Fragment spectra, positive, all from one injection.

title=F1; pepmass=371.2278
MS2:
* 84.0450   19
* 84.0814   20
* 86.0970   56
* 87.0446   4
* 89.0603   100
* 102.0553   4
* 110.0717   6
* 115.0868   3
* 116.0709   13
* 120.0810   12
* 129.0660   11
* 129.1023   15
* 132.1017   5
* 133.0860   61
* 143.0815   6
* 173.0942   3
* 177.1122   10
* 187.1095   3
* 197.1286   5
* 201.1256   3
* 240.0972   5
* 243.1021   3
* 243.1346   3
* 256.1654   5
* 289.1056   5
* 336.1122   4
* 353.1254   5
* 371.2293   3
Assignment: Tentative composition C17H31N4O5+. This scan alone may not settle the call. (p = 0.68). Retention time: 3.5 min.
Peak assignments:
  84.0450 C4H6NO+
  84.0814 C5H10N+
  86.0970 C5H12N+
  110.0717 C5H8N3+
  116.0709 C5H10NO2+
  120.0810 C8H10N+
  129.0660 C5H9N2O2+
  129.1023 C6H13N2O+
  132.1017 C6H14NO2+
  143.0815 C6H11N2O2+
  197.1286 C10H17N2O2+ (loss of C7H14N2O3)
  256.1654 C12H22N3O3+ (loss of C5H9NO2)
  371.2293 C17H31N4O5+ precursor

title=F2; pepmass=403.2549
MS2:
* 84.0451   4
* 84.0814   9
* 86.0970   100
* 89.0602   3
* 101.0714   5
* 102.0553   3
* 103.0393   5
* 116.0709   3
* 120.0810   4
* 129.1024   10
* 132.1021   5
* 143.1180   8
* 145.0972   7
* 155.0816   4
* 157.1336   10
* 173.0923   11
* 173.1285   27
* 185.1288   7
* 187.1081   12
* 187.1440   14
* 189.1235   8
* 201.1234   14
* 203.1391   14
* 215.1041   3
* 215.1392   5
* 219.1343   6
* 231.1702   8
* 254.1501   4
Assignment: Ion C18H35N4O6+, likely [M+H]+ of C18H34N4O6; structure open. This scan alone may not settle the call. (p = 0.92). Retention time: 3.5 min.
Peak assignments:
  84.0451 C4H6NO+
  84.0814 C5H10N+
  86.0970 C5H12N+
  101.0714 C4H9N2O+
  103.0393 C4H7O3+
  129.1024 C6H13N2O+
  132.1021 C6H14NO2+
  143.1180 C7H15N2O+
  145.0972 C6H13N2O2+
  157.1336 C8H17N2O+
  173.0923 C7H13N2O3+
  173.1285 C8H17N2O2+
  185.1288 C9H17N2O2+
  187.1081 C8H15N2O3+
  187.1440 C9H19N2O2+
  189.1235 C8H17N2O3+
  201.1234 C9H17N2O3+
  203.1391 C9H19N2O3+
  215.1392 C10H19N2O3+ (loss of C8H16N2O3)
  219.1343 C9H19N2O4+ (loss of C9H16N2O2)
  231.1702 C11H23N2O3+ (loss of C7H12N2O3)

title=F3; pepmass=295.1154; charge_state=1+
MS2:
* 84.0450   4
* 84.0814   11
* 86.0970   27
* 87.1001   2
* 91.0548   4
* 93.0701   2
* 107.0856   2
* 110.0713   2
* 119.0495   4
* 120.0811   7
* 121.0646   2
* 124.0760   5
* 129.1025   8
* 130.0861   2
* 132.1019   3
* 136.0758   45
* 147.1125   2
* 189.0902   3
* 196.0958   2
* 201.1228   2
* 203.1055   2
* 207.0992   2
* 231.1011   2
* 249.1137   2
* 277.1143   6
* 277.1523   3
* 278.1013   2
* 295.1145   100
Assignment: Small ions: 136.0758 C8H10NO+, 132.1019 C6H14NO2+, 130.0861 C6H12NO2+, 129.1025 C6H13N2O+, 124.0760 C7H10NO+, 120.0811 C8H10N+, 110.0713 C5H8N3+, 91.0548 C7H7+, 86.0970 C5H12N+, 84.0814 C5H10N+, 84.0450 C4H6NO+. Commonly read as 136.0758 (tyrosine immonium), 120.0811 (phenylalanine immonium), 86.0970 (leucine or isoleucine immonium), though other structures fit. No formula scored well. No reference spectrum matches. Retention time: 3.4 min.

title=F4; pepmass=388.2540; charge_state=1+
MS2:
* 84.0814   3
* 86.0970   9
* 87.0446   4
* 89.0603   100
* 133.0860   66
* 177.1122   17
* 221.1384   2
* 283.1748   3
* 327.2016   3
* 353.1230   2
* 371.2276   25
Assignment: [M+NH4]+ of C16H34O9; best candidate, uncertain: Octaethylene glycol, OCCOCCOCCOCCOCCOCCOCCOCCO. Likely class: Organooxygen compounds. (p = 0.55). Retention time: 3.5 min.
Peak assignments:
  89.0603 C4H9O2+
  133.0860 C6H13O3+
  177.1122 C8H17O4+
  371.2276 C16H35O9+ (loss of NH3)
Ranked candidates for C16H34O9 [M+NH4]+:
  Octaethylene glycol, OCCOCCOCCOCCOCCOCCOCCOCCO 0.55
  none of these 0.45

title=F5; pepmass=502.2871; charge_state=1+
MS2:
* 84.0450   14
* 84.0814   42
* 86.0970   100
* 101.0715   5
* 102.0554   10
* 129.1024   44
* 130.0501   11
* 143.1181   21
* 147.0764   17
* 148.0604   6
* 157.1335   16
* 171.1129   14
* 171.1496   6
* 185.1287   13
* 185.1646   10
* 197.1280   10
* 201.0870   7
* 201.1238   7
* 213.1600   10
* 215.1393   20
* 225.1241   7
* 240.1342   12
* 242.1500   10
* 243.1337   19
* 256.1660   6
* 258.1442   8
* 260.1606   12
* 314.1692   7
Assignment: Ion C22H40N5O8+, likely [M+H]+ of C22H39N5O8; structure open. (p = 0.84). Retention time: 3.5 min.
Peak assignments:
  84.0450 C4H6NO+
  84.0814 C5H10N+
  86.0970 C5H12N+
  101.0715 C4H9N2O+
  102.0554 C4H8NO2+
  129.1024 C6H13N2O+
  130.0501 C5H8NO3+
  143.1181 C7H15N2O+
  147.0764 C5H11N2O3+
  148.0604 C5H10NO4+
  157.1335 C8H17N2O+
  171.1129 C8H15N2O2+
  171.1496 C9H19N2O+
  185.1287 C9H17N2O2+
  185.1646 C10H21N2O+
  197.1280 C10H17N2O2+
  201.0870 C8H13N2O4+
  201.1238 C9H17N2O3+
  213.1600 C11H21N2O2+
  215.1393 C10H19N2O3+
  225.1241 C11H17N2O3+
  240.1342 C11H18N3O3+
  242.1500 C11H20N3O3+
  243.1337 C11H19N2O4+
  256.1660 C12H22N3O3+
  258.1442 C11H20N3O4+
  260.1606 C11H22N3O4+

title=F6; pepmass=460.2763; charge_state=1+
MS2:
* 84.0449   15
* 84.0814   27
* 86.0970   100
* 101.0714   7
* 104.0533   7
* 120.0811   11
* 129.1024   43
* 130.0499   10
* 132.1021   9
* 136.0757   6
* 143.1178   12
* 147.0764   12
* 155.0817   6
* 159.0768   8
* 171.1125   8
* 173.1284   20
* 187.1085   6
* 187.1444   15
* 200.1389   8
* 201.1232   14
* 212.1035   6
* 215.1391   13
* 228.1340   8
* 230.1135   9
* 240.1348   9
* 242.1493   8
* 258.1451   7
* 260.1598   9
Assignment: Ion C20H38N5O7+, likely [M+H]+ of C20H37N5O7; structure open. (p = 0.84). Retention time: 3.5 min.
Peak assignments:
  84.0449 C4H6NO+
  84.0814 C5H10N+
  86.0970 C5H12N+
  101.0714 C4H9N2O+
  120.0811 C8H10N+
  129.1024 C6H13N2O+
  130.0499 C5H8NO3+
  132.1021 C6H14NO2+
  136.0757 C8H10NO+
  143.1178 C7H15N2O+
  147.0764 C5H11N2O3+
  155.0817 C7H11N2O2+
  159.0768 C6H11N2O3+
  171.1125 C8H15N2O2+
  173.1284 C8H17N2O2+
  187.1085 C8H15N2O3+
  187.1444 C9H19N2O2+
  200.1389 C9H18N3O2+
  201.1232 C9H17N2O3+
  212.1035 C9H14N3O3+
  215.1391 C10H19N2O3+
  228.1340 C10H18N3O3+
  230.1135 C9H16N3O4+
  240.1348 C11H18N3O3+
  258.1451 C11H20N3O4+

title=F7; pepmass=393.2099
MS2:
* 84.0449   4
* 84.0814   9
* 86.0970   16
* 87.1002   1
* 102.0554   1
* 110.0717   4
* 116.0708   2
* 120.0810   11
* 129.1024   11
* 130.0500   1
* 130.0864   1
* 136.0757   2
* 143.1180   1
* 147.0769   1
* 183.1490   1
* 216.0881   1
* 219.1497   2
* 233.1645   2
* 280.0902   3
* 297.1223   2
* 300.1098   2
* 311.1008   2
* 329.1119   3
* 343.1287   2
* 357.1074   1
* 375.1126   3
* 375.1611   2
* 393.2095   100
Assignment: Tentative composition C17H30N4NaO5+. Another ion of the same compound would help confirm this. (p = 0.70). Retention time: 3.4 min.
Peak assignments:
  84.0449 C4H6NO+
  84.0814 C5H10N+
  86.0970 C5H12N+
  102.0554 C4H8NO2+
  110.0717 C5H8N3+
  116.0708 C5H10NO2+
  120.0810 C8H10N+
  129.1024 C6H13N2O+
  130.0500 C5H8NO3+
  130.0864 C6H12NO2+
  136.0757 C8H10NO+
  143.1180 C7H15N2O+
  147.0769 C5H11N2O3+
  183.1490 C10H19N2O+
  219.1497 C13H19N2O+ (loss of C4H11N2NaO4)
  233.1645 C14H21N2O+ (loss of C3H9N2NaO4)
  280.0902 C10H15N3NaO5+ (loss of C7H15N)
  393.2095 C17H30N4NaO5+ precursor

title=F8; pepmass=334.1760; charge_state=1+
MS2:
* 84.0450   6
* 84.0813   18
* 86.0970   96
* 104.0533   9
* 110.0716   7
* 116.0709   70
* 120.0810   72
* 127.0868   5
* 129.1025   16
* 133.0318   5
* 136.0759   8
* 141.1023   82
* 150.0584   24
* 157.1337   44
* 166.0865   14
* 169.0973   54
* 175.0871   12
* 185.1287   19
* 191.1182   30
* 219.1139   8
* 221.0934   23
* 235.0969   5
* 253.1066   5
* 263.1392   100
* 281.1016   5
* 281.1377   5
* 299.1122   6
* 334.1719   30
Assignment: Tentative composition C17H24N3O4+. This scan alone may not settle the call. (p = 0.73). Retention time: 3.5 min.
Peak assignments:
  84.0450 C4H6NO+
  84.0813 C5H10N+
  86.0970 C5H12N+
  110.0716 C5H8N3+
  116.0709 C5H10NO2+
  120.0810 C8H10N+
  127.0868 C6H11N2O+
  129.1025 C6H13N2O+
  136.0759 C8H10NO+ (loss of C9H14N2O3)
  141.1023 C7H13N2O+ (loss of C10H11NO3)
  157.1337 C8H17N2O+ (loss of C9H7NO3)
  166.0865 C9H12NO2+ (loss of C8H12N2O2)
  169.0973 C8H13N2O2+ (loss of C9H11NO2)
  175.0871 C10H11N2O+ (loss of C7H13NO3)
  185.1287 C9H17N2O2+ (loss of C8H7NO2)
  191.1182 C11H15N2O+ (loss of C6H9NO3)
  219.1139 C12H15N2O2+ (loss of C5H9NO2)
  221.0934 C11H13N2O3+ (loss of C6H11NO)
  235.0969 C13H15O4+ (loss of C4H9N3)
  263.1392 C14H19N2O3+ (loss of C3H5NO)
Ranked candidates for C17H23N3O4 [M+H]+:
  Ala-Phe-Pro, CC(N)C(=O)NC(Cc1ccccc1)C(=O)N1CCCC1C(=O)O 0.24
  none of these 0.76

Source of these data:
Source given for the study: environmental samples
MS platform: Q Exactive
This injection: material: seawater dissolved organic matter; method: positive mode; extract: PPL solid-phase extraction
Title: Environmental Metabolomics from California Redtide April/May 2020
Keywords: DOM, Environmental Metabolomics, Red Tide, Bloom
